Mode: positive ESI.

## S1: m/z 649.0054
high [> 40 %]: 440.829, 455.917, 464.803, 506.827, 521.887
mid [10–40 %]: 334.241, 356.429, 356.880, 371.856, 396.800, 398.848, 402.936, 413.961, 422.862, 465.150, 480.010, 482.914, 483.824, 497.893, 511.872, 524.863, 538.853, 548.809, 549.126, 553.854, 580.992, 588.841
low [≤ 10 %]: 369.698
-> Reads as inorganic or metal-containing ion. Estimated probability 0.65. RT 52.8 min.

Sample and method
Organism or sample type: Homo sapiens
Mass spectrometer: Orbitrap Eclipse
Material: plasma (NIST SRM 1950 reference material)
Method: MS/MS in quadrupole linear ion trap
Title: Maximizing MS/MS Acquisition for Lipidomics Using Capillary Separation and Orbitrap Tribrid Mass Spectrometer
